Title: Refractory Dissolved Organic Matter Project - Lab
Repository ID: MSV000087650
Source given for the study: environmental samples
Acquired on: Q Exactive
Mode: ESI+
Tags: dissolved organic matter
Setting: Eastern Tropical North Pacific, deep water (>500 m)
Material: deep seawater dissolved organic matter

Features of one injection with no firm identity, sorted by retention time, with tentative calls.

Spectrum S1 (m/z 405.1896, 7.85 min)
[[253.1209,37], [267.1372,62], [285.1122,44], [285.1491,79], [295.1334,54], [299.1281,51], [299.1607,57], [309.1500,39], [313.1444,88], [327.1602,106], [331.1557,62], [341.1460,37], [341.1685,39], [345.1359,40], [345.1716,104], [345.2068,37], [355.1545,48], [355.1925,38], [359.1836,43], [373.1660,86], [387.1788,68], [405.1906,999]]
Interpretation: Ion formula probably C22H29O7+. This scan alone may not settle the call.

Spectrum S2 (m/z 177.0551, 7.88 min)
[[149.0230,999] "C8H5O3+", [167.0335,24]]
Interpretation: Tentatively Monoethyl phthalate, CCOC(=O)c1ccccc1C(=O)O (C10H10O4, [M+H-H2O]+).
Structure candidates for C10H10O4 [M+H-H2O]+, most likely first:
  Monoethyl phthalate, CCOC(=O)c1ccccc1C(=O)O 0.57
  something else 0.43

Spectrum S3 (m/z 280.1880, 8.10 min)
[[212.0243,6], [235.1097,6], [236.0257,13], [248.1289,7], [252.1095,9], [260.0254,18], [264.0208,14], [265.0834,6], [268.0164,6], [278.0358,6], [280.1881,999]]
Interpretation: Ion formula C14H27NNaO3+; adduct and structure open. Another ion of the same compound would help confirm this.

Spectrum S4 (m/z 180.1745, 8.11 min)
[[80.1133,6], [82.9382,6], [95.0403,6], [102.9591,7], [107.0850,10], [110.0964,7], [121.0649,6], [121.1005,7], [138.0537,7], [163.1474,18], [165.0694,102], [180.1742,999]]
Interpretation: Ion formula C12H22N+; adduct and structure open. This scan alone may not settle the call.

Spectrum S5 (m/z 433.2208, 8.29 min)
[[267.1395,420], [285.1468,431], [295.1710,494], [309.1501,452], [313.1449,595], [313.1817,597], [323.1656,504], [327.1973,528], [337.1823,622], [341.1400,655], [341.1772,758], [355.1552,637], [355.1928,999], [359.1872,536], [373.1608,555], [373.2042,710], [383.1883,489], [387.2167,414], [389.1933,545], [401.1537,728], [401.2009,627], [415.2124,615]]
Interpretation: Ion formula C24H33O7+; adduct and structure open. This scan alone may not settle the call.

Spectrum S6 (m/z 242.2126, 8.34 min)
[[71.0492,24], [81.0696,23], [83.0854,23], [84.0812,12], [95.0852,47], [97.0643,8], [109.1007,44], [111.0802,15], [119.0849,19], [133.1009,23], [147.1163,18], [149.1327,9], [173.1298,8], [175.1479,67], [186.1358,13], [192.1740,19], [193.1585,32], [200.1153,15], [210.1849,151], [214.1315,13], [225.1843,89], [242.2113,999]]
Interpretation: Losses from the precursor: CH4O to 210.1849. Small ions: 111.0802 C7H11O+, 109.1007 C8H13+, 97.0643 C6H9O+, 95.0852 C7H11+, 83.0854 C6H11+, 81.0696 C6H9+, 71.0492 C4H7O+.

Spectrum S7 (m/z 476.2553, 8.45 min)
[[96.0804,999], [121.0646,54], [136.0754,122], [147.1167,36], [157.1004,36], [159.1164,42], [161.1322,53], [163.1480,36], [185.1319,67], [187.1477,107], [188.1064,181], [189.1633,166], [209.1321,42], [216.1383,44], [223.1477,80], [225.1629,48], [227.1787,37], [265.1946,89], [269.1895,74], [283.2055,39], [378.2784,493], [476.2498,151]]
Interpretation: Losses from the precursor: H3PO4 to 378.2784. Small ions: 161.1322 C12H17+, 136.0754 C8H10NO+, 121.0646 C8H9O+, 96.0804 C6H10N+. Candidate ion formulas, none certain: C26H39NO5P+ 0.33.

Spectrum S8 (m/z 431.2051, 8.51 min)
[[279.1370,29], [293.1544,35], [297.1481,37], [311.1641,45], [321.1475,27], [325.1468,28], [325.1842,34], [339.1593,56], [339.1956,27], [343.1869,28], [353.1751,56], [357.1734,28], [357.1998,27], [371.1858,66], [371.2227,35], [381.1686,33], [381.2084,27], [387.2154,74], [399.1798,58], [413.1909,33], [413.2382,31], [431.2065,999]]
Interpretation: Ion formula C24H31O7+; adduct and structure open.

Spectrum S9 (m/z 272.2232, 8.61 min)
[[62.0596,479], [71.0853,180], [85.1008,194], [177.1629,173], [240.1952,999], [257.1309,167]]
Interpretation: Small ions: 85.1008 C6H13+, 71.0853 C5H11+, 62.0596 C2H8NO+.

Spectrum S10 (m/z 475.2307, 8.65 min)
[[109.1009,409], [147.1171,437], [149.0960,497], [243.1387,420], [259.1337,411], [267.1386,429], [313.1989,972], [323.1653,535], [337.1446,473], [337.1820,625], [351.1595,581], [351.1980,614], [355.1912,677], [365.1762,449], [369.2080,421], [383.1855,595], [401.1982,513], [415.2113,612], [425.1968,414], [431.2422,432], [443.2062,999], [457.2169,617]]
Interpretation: Ion formula probably C26H35O8+.

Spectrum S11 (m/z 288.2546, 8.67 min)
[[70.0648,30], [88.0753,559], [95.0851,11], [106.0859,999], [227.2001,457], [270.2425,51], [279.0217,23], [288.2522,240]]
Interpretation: Small ions: 106.0859 C4H12NO2+, 88.0753 C4H10NO+.

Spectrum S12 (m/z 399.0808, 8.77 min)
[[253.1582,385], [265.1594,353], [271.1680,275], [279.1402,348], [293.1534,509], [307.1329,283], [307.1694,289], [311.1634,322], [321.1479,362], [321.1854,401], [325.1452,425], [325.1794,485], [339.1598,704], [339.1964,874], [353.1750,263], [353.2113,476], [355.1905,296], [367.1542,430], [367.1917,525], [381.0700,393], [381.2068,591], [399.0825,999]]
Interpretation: Losses from the precursor: H2O to 381.0700.

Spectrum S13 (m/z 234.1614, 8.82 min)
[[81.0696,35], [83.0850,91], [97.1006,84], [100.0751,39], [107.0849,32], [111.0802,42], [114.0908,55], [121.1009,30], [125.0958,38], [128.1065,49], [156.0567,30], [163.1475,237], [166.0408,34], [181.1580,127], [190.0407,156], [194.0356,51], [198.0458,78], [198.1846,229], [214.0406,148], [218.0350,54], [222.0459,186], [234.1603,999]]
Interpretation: Ion formula probably C12H25ClNO+.

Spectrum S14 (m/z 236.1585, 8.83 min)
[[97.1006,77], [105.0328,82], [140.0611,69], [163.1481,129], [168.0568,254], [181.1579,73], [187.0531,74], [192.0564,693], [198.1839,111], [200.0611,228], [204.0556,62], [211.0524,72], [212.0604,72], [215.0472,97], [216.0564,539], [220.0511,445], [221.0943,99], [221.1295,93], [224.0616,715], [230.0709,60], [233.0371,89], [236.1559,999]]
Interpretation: Small ions: 163.1481 C12H19+.

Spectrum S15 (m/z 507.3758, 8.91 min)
[[107.0854,12], [173.0956,11], [219.1019,10], [235.0968,10], [249.1934,60] "C13H26N2NaO+", [255.1380,10], [335.1284,11], [447.2050,10], [471.2057,14], [475.3490,999] "C26H48N2NaO4+", [507.3741,436] "C27H52N2NaO5+ (precursor)"]
Interpretation: C27H52N2NaO5+; most likely C27H52N2O5 as [M+Na]+. No structure assigned.

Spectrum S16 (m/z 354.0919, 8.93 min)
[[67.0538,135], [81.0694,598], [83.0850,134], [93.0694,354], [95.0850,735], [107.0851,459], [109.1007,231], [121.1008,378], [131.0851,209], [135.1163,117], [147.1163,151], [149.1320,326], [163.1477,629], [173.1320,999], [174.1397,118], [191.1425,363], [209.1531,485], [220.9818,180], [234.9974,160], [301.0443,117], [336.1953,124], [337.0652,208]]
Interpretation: Losses from the precursor: NH3 to 337.0652. Small ions: 149.1320 C11H17+, 147.1163 C11H15+, 135.1163 C10H15+, 131.0851 C10H11+, 121.1008 C9H13+, 109.1007 C8H13+, 107.0851 C8H11+, 95.0850 C7H11+, 93.0694 C7H9+, 83.0850 C6H11+, 81.0694 C6H9+, 67.0538 C5H7+. Candidate ion formulas, none certain: C17H21ClNO3S+ 0.35.

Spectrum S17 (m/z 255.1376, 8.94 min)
[[91.0537,42] "C7H7+", [105.0330,259] "C7H5O+", [115.0540,39] "C9H7+", [149.0955,38] "C10H13O+", [159.0799,76] "C11H11O+", [163.0754,44] "C10H11O2+", [181.1007,32] "C14H13+", [183.0174,40], [194.1075,28] "C15H14+•", [195.0804,29] "C14H11O+", [195.1161,71] "C15H15+", [199.0749,62] "C13H11O2+", [199.1098,31], [209.1318,269] "C16H17+", [213.1262,41] "C15H17O+", [222.1036,83] "C16H14O+•", [223.1113,31] "C16H15O+", [227.1065,62] "C15H15O2+", [227.1426,131] "C16H19O+", [237.1270,255] "C17H17O+", [240.1131,35] "C16H16O2+•", [255.1379,999] "C17H19O2+ (precursor)"]
Interpretation: Ion formula C17H19O2+; adduct and structure open. This scan alone may not settle the call.

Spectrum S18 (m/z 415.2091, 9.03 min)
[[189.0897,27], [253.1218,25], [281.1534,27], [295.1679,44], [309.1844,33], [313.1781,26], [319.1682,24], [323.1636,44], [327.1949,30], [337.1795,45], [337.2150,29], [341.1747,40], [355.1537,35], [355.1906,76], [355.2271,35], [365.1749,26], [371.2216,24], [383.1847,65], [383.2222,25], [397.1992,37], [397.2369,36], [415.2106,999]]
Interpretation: No annotation.

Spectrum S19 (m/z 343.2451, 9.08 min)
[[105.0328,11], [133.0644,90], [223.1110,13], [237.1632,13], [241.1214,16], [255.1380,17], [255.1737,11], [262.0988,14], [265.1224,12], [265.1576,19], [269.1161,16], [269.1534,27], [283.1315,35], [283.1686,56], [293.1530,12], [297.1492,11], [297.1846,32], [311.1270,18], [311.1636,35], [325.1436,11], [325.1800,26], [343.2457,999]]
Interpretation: Ion formula C17H36NaO5+; adduct and structure open. Another ion of the same compound would help confirm this.

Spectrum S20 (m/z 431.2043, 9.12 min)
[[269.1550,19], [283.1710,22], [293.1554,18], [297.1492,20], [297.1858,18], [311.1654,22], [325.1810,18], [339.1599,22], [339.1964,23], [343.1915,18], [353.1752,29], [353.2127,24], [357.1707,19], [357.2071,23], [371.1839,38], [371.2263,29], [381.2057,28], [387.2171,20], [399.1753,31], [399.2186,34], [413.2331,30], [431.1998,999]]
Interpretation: Ion formula probably C22H32NaO7+. This scan alone may not settle the call.

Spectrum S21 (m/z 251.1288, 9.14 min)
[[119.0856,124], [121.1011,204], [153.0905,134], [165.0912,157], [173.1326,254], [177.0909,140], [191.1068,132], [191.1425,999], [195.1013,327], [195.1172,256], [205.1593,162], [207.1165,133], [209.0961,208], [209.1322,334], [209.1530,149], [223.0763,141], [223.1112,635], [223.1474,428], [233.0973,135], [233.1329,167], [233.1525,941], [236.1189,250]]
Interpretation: Losses from the precursor: C2H4O2 to 191.1068, C5H8O4 to 119.0856. Small ions: 121.1011 C9H13+, 119.0856 C9H11+.

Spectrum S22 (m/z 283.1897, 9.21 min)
[[95.0851,275] "C7H11+", [109.1007,530] "C8H13+", [121.1004,224] "C9H13+", [123.1164,386] "C9H15+", [135.0800,238] "C9H11O+", [139.0749,252] "C8H11O2+", [153.0907,337] "C9H13O2+", [163.1477,543] "C12H19+", [165.1633,999] "C12H21+", [167.0692,225] "C9H11O3+", [181.0856,617] "C10H13O3+", [191.1422,210] "C13H19O+", [195.1013,214] "C11H15O3+", [205.1577,523] "C14H21O+", [209.1318,221], [209.1526,692] "C13H21O2+", [223.1111,798], [223.1477,485], [233.1532,414] "C15H21O2+", [241.1219,361], [255.1374,362], [265.1233,255]]
Interpretation: C16H27O4+; most likely C16H26O4 as [M+H]+. No structure assigned.
